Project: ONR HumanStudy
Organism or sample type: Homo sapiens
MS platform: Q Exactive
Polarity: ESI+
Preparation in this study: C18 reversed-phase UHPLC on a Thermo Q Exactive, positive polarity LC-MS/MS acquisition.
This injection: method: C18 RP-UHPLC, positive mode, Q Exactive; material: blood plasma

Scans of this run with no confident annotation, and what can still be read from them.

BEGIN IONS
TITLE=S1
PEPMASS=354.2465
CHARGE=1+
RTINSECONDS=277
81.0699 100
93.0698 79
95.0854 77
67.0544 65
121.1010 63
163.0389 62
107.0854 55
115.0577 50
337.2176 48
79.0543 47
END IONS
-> Low-mass fragments fit 95.0854 C7H11+, 93.0698 C7H9+, 81.0699 C6H9+. Formula candidates: C20H36NO2S+ (score 0.30, explains 70%); C16H36NO7+ (score 0.13, explains 67%).

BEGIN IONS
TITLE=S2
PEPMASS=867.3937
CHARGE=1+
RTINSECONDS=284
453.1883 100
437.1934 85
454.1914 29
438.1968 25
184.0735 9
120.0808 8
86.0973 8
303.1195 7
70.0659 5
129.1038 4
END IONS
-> Low-mass fragments fit 120.0808 C8H10N+, 86.0973 C5H12N+.

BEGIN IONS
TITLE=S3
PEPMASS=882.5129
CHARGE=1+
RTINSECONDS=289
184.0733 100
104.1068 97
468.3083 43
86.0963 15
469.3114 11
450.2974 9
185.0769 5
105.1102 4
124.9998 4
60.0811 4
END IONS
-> Low-mass fragments fit 104.1068 C5H14NO+, 86.0963 C5H12N+.

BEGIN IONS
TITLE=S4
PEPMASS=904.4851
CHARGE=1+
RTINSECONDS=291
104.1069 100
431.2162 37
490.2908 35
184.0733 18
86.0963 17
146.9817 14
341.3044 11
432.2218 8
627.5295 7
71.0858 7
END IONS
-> Low-mass fragments fit 104.1069 C5H14NO+, 86.0963 C5H12N+, 71.0858 C5H11+.

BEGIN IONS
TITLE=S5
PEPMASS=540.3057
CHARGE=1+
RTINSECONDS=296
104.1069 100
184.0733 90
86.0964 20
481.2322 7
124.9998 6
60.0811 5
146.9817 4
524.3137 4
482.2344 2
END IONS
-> Ion formula probably C26H48NNaO7P+.

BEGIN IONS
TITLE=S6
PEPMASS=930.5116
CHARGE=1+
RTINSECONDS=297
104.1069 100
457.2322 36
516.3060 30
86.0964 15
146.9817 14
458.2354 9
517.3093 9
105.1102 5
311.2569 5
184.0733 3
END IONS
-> Low-mass fragments fit 104.1069 C5H14NO+, 86.0964 C5H12N+.

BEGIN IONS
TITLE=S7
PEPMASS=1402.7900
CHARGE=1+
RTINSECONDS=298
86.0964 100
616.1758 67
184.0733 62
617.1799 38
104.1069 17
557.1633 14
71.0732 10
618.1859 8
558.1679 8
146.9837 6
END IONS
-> Low-mass fragments fit 104.1069 C5H14NO+, 86.0964 C5H12N+.

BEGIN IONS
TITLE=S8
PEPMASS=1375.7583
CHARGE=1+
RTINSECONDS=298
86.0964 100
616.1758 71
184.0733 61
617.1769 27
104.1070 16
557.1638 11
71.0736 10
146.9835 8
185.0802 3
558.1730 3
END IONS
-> Low-mass fragments fit 104.1070 C5H14NO+, 86.0964 C5H12N+.

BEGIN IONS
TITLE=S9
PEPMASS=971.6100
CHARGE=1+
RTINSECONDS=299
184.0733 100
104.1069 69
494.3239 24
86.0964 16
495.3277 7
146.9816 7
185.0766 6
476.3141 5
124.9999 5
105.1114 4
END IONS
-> Low-mass fragments fit 104.1069 C5H14NO+, 86.0964 C5H12N+.

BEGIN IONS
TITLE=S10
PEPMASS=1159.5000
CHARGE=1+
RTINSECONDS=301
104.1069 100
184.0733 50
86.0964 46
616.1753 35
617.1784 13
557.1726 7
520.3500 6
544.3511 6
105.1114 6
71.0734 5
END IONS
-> Low-mass fragments fit 104.1069 C5H14NO+, 86.0964 C5H12N+.

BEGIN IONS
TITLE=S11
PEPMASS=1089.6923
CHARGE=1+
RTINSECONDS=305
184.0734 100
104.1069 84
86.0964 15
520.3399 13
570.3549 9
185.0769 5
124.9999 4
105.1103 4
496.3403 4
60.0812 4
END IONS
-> Low-mass fragments fit 104.1069 C5H14NO+, 86.0964 C5H12N+.

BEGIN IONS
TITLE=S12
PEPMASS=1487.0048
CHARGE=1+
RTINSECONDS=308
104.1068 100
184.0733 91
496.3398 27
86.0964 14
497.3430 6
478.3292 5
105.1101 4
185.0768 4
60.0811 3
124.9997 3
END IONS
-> Low-mass fragments fit 104.1068 C5H14NO+, 86.0964 C5H12N+.

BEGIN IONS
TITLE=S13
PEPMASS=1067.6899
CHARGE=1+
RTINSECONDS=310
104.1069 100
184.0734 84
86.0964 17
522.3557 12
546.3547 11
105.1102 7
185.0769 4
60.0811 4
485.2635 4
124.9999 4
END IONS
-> Ion formula C52H104N2NaO14P2+; adduct and structure open. The selected precursor is its M+2 isotope peak.

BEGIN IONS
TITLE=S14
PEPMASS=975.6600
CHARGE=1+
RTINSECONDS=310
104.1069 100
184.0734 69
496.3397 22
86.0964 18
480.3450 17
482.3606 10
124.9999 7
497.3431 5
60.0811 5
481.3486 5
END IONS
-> Low-mass fragments fit 104.1069 C5H14NO+, 86.0964 C5H12N+.

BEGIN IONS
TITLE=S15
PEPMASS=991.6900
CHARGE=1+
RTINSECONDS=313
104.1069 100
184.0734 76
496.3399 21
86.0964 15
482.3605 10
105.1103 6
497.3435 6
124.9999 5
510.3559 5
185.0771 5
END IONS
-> Low-mass fragments fit 104.1069 C5H14NO+, 86.0964 C5H12N+.
